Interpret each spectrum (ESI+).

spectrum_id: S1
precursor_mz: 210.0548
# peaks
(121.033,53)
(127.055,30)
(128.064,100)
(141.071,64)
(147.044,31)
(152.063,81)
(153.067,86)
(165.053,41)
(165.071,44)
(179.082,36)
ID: Reads as multiply charged ion. Another ion of the same compound would help confirm this. Estimated probability 0.90. Elutes at 3.6 min. Energy setting: 15.

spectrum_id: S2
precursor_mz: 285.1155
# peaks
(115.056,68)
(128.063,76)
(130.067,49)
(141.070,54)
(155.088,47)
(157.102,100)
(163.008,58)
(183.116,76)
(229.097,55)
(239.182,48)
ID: Low-mass fragments fit 157.102 C12H13+, 141.070 C11H9+. Formula: undetermined. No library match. Elutes at 2.8 min. Energy setting: 15.

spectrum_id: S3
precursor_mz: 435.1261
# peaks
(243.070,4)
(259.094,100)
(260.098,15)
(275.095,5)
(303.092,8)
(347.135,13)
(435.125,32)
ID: Neutral losses: C6H8O6 to 259.094. Formula: undetermined. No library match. Elutes at 3.7 min. Energy setting: 15.

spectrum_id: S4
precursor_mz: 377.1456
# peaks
(172.089,32)
(175.083,10) = C5H11N4O3+
(198.067,25) = C11H8N3O+
(199.066,13)
(200.087,16) = C4H14N3O6+
(204.103,13) = C12H14NO2+
(243.088,100)
(261.130,11)
(336.033,11)
(377.145,46) = C17H21N4O6+ (precursor)
ID: Tentatively Riboflavin, Cc1cc2nc3c(=O)[nH]c(=O)nc-3n(CC(O)C(O)C(O)CO)c2cc1C (C17H20N4O6, [M+H]+). Likely class: Pteridines and derivatives. Estimated probability 0.61. Elutes at 2.2 min. Energy setting: 15.
Chance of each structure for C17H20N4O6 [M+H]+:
Riboflavin, Cc1cc2nc3c(=O)[nH]c(=O)nc-3n(CC(O)C(O)C(O)CO)c2cc1C: 61%
Cc1ccc2c(nc3c(=O)[nH]c(=O)nc-3n2CC(O)C(O)C(O)CO)c1C: 9%
other: 30%

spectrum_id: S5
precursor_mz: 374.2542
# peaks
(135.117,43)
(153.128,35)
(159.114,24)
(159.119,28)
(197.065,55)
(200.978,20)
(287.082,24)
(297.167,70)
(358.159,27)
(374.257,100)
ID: Low-mass fragments fit 135.117 C10H15+. Formula: undetermined. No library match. Elutes at 5.2 min. Energy setting: 15.

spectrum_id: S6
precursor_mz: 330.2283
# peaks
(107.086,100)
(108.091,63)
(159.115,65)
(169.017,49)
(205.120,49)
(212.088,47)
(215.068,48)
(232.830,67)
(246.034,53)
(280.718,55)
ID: Composition C17H32NO5+; not identified further. A better scan would help confirm this. Much of the strong signal is not assigned to this ion. Elutes at 4.4 min. Energy setting: 15.

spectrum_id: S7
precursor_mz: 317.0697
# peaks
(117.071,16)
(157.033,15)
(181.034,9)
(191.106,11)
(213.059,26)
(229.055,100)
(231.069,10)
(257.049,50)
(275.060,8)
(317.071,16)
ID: Neutral losses: C2H4O2 to 257.049, C3H2O3 to 231.069. Candidate ion formulas, none certain: C14H13N4O3S+, score 0.69; C13H17O7S+, score 0.17. The first would be C14H12N4O3S as [M+H]+. Assuming C14H13N4O3S+: peaks explained: 275.060 C12H11N4O2S+, 257.049 C12H9N4OS+, 231.069 C11H11N4S+, 229.055 C11H9N4S+, 181.034 C6H5N4O3+, 157.033 C7H9O2S+, 117.071 C9H9+. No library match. Elutes at 4.0 min. Energy setting: 15.

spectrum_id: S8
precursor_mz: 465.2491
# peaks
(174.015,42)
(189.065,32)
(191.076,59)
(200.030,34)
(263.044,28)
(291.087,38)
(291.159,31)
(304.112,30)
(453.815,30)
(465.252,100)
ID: Formula: undetermined. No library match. The spectrum may be mixed. Elutes at 4.4 min. Energy setting: 15.

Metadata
Instrument: Waters SYNAPT G2-S
